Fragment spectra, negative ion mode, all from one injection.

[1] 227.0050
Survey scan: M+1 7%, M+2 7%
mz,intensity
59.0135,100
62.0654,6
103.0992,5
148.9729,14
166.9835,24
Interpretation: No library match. Tentative formulas, best first: C6H11O5S2- (score 0.58, explains 80%). The first would be C6H12O5S2 as [M-H]-. Under C6H11O5S2-: fragments: 166.9835 C4H7O3S2-, 148.9729 C4H5O2S2-, 59.0135 C2H3O2-. Losses from the precursor: C2H4O2 to 166.9835. Observed at 14.2 min. Collision energy 35.

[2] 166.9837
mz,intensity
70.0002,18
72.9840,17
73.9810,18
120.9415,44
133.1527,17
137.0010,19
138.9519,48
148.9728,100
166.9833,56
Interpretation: Reads as inorganic or metal-containing ion. This scan alone may not settle the call. Observed at 14.2 min. Collision energy 35.

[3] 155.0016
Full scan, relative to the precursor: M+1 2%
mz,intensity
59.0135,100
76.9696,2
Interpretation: Ion formula probably C3H7O5S-. The call may need more than this one scan. Observed at 14.2 min. Collision energy 35.
Fragment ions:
- 59.0135 C2H3O2- (CH4O3S lost)
Chance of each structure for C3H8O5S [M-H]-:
- 0.45 LLQ, O=S(=O)(O)CC(O)CO
- 0.03 2,2-dihydroxypropane-1-sulfonic acid, CC(O)(O)CS(=O)(=O)O
- 0.52 not listed

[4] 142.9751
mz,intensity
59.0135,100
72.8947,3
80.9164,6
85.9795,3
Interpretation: Ion formula probably C2H4ClO5-. Another ion of the same compound would help confirm this. The spectrum may be mixed. Observed at 14.2 min. Collision energy 35.

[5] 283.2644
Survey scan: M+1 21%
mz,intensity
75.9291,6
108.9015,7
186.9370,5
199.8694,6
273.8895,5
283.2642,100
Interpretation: Ion formula probably C18H35O2-. Observed at 14.2 min. Collision energy 35.

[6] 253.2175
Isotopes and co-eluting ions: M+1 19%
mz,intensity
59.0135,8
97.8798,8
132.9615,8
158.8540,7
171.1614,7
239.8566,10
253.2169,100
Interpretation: Ion formula probably C16H29O2-. Observed at 14.2 min. Collision energy 35.

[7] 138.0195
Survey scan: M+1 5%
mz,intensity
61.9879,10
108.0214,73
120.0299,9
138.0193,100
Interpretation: Ion formula probably C6H4NO3-. Observed at 14.2 min. Collision energy 35.

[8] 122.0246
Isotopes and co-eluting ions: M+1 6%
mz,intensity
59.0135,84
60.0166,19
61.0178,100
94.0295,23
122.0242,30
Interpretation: Ion C6H4NO2-, likely [M-H]- of C6H5NO2; structure open. Observed at 14.2 min. Collision energy 35.

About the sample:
Source: Vibrio cholerae
MS platform: Thermo Fusion Orbitrap
Method: hilic neg
Strain: N16961 background
Material: bacterial cells
Sample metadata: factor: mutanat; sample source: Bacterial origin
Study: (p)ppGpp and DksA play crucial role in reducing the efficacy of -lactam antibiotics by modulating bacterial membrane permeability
